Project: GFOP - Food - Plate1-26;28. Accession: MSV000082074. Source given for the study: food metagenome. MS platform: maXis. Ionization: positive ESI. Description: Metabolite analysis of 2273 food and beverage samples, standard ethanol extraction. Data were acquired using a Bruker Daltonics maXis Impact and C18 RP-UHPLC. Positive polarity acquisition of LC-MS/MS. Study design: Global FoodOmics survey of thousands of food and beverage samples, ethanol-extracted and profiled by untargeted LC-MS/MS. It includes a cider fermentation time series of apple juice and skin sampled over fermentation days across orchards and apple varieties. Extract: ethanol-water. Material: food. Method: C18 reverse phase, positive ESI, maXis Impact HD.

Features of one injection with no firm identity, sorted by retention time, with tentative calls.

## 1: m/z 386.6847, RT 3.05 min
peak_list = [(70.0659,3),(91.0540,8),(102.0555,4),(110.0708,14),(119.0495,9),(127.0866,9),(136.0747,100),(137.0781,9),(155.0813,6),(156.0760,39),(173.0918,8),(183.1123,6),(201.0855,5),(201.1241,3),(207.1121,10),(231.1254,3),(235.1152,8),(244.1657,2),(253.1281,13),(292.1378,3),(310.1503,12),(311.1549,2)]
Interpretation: Low-mass fragments fit 127.0866 C6H11N2O+, 91.0540 C7H7+.

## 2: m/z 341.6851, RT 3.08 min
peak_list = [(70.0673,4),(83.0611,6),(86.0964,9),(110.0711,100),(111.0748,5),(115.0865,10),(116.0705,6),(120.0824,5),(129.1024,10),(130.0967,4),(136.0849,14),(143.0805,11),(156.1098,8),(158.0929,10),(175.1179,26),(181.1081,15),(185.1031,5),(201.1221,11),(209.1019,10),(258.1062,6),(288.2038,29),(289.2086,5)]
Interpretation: Low-mass fragments fit 129.1024 C6H13N2O+, 116.0705 C5H10NO2+, 115.0865 C5H11N2O+, 86.0964 C5H12N+, 83.0611 C4H7N2+.

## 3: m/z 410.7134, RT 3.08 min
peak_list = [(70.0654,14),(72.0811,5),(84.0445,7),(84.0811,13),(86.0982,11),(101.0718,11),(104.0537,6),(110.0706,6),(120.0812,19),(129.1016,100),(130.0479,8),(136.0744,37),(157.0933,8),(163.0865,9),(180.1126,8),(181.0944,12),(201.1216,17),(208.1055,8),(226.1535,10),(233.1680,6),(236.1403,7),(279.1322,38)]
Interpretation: Low-mass fragments fit 84.0811 C5H10N+, 84.0445 C4H6NO+, 72.0811 C4H10N+, 70.0654 C4H8N+.

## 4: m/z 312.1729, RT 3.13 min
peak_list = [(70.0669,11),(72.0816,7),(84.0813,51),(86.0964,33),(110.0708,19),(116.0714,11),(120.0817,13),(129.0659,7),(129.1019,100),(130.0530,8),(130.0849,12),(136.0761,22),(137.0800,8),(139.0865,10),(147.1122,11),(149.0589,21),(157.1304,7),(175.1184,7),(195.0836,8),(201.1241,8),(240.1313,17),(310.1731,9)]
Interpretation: Ranked ion formulas (unconfirmed): C15H26N3O2S+, score 0.09. Low-mass fragments fit 139.0865 C7H11N2O+, 86.0964 C5H12N+, 84.0813 C5H10N+, 72.0816 C4H10N+.

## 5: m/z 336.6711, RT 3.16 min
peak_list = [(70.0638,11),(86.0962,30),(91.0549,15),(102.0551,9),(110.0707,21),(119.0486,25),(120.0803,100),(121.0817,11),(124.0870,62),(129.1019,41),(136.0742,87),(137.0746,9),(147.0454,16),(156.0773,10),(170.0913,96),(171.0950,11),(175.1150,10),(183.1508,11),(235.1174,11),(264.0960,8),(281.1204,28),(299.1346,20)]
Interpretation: Low-mass fragments fit 120.0803 C8H10N+, 102.0551 C4H8NO2+, 86.0962 C5H12N+, 70.0638 C4H8N+.

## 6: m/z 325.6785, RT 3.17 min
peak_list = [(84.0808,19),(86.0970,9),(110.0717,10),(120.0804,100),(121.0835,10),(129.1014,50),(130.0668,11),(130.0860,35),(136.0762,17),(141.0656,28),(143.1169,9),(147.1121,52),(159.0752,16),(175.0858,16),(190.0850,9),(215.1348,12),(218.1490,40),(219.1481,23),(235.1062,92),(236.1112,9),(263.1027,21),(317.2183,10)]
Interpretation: Low-mass fragments fit 120.0804 C8H10N+, 86.0970 C5H12N+, 84.0808 C5H10N+.

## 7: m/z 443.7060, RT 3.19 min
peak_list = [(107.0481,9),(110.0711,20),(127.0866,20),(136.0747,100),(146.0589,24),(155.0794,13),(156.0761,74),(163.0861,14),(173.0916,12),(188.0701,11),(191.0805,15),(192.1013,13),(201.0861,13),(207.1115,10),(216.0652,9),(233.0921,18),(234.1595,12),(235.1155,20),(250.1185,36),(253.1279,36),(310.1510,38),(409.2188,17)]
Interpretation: Low-mass fragments fit 127.0866 C6H11N2O+.

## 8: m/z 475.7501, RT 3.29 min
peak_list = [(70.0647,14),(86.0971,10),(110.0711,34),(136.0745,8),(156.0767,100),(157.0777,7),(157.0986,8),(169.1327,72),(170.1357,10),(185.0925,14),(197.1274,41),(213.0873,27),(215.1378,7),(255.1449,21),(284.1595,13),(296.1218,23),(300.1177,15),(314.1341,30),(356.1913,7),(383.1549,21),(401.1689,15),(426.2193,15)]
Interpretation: Low-mass fragments fit 86.0971 C5H12N+, 70.0647 C4H8N+.

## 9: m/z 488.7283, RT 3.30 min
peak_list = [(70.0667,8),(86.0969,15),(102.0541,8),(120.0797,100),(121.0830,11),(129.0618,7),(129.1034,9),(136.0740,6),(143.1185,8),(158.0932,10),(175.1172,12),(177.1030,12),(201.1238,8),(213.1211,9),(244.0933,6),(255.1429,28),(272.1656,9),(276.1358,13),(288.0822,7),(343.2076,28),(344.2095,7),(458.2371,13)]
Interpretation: Low-mass fragments fit 120.0797 C8H10N+, 102.0541 C4H8NO2+, 86.0969 C5H12N+.

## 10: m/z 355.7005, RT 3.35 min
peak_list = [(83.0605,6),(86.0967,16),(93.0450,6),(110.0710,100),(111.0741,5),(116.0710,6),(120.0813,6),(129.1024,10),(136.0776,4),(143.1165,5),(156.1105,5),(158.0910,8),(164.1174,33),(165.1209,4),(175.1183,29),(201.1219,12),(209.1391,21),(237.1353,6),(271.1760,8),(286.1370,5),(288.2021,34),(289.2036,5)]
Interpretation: Low-mass fragments fit 129.1024 C6H13N2O+, 116.0710 C5H10NO2+, 86.0967 C5H12N+, 83.0605 C4H7N2+.

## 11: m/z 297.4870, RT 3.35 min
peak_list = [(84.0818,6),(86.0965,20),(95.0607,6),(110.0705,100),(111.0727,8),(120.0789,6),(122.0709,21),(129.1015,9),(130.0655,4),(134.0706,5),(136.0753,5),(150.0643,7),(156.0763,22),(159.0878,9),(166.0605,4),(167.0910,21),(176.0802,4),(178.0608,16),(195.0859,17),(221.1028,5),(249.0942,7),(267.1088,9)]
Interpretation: Low-mass fragments fit 95.0607 C5H7N2+, 86.0965 C5H12N+.

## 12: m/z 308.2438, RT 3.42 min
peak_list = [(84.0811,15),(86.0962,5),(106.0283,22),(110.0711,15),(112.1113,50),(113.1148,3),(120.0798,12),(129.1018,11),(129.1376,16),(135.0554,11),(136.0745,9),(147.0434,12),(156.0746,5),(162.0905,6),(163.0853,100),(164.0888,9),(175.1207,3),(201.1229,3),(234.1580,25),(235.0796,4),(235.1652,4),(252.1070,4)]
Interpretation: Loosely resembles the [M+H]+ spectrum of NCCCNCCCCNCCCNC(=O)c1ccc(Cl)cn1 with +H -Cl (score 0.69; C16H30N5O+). Low-mass fragments fit 129.1376 C7H17N2+, 86.0962 C5H12N+, 84.0811 C5H10N+.

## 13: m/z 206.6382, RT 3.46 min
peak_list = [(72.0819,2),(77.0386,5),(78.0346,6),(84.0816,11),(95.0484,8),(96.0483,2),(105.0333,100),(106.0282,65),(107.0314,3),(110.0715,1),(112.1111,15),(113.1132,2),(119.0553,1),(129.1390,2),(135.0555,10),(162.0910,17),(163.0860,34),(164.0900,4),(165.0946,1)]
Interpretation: Unknown.

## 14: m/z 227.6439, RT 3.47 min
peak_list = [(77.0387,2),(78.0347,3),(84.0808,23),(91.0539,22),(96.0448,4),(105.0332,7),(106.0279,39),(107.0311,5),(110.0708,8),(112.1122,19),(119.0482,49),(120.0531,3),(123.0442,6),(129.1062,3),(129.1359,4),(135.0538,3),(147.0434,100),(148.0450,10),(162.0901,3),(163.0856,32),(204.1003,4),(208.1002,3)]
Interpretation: Not annotated.

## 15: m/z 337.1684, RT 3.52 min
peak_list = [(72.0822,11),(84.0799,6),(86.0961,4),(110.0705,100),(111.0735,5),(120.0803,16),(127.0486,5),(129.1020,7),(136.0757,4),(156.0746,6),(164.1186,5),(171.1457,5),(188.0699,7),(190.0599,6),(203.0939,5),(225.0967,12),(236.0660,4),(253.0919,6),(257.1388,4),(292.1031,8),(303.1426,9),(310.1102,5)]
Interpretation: Tentative composition C15H26N2NaO5+. Another ion of the same compound would help confirm this. Confidence 0.68.
Fragment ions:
136.0757 C8H10NO+
129.1020 C6H13N2O+
127.0486 C5H7N2O2+
120.0803 C8H10N+
86.0961 C5H12N+
84.0799 C5H10N+

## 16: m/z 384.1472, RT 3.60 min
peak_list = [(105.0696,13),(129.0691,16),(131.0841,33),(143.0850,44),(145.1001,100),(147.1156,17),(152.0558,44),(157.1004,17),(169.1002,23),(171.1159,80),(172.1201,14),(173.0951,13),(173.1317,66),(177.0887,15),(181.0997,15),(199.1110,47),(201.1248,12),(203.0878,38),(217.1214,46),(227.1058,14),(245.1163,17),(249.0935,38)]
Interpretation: Likely formula C18H25NO6S ([M+H]+, ion C18H26NO6S+). Confidence 0.82.
Fragment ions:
249.0935 C14H17O2S+
217.1214 C14H17O2+
201.1248 C14H17O+
199.1110 C14H15O+
181.0997 C14H13+
177.0887 C11H13O2+
173.1317 C13H17+
173.0951 C12H13O+
171.1159 C13H15+
169.1002 C13H13+
157.1004 C12H13+
147.1156 C11H15+
145.1001 C11H13+
143.0850 C11H11+
131.0841 C10H11+
129.0691 C10H9+
105.0696 C8H9+

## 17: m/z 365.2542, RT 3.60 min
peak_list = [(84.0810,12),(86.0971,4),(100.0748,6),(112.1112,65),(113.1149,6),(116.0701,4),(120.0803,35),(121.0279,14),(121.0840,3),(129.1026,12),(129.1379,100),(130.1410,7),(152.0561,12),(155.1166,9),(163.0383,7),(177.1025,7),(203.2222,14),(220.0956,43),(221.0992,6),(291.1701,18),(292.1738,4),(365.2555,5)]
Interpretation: Likely formula C19H32N4O3 ([M+H]+, ion C19H33N4O3+). Confidence 0.75.
Fragment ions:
365.2555 C19H33N4O3+ precursor
291.1701 C16H23N2O3+
220.0956 C12H14NO3+
203.2222 C10H27N4+
163.0383 C9H7O3+
155.1166 C8H15N2O+
129.1379 C7H17N2+
129.1026 C6H13N2O+
121.0279 C7H5O2+
120.0803 C8H10N+
112.1112 C7H14N+
100.0748 C5H10NO+
86.0971 C5H12N+
84.0810 C5H10N+

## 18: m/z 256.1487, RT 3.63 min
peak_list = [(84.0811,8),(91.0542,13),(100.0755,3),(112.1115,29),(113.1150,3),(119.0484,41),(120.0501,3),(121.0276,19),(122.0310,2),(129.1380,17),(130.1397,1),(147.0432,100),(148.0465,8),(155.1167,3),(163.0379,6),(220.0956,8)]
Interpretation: Low-mass fragments fit 129.1380 C7H17N2+, 112.1115 C7H14N+, 91.0542 C7H7+, 84.0811 C5H10N+.

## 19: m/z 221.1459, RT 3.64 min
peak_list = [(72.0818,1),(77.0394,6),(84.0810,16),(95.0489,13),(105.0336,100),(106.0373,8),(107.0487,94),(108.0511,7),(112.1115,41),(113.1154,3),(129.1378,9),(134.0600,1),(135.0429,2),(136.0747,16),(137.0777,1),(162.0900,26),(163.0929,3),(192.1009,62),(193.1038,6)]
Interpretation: No confident match or formula.

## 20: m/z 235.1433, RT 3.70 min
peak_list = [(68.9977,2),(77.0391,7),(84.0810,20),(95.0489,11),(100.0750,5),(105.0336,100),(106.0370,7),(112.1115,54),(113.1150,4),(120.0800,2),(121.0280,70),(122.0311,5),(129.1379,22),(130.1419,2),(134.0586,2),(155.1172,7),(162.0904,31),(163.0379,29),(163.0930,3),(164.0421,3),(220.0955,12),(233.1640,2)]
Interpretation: Ranked ion formulas (unconfirmed): C13H19N2O2+, score 0.38. Low-mass fragments fit 129.1379 C7H17N2+, 112.1115 C7H14N+, 84.0810 C5H10N+.

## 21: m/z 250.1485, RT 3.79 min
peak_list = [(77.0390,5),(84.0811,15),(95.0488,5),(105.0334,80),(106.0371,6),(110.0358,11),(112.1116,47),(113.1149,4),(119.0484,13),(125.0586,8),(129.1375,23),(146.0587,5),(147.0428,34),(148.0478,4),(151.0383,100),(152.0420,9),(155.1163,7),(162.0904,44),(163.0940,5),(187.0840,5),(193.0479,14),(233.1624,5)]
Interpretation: Low-mass fragments fit 112.1116 C7H14N+, 84.0811 C5H10N+.

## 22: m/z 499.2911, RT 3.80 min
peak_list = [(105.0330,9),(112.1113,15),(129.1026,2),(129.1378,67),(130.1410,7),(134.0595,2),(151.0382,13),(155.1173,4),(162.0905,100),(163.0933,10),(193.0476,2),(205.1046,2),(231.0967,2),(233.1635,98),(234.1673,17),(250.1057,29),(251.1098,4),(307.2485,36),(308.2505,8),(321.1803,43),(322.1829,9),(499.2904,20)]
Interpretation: Low-mass fragments fit 129.1378 C7H17N2+, 112.1113 C7H14N+.
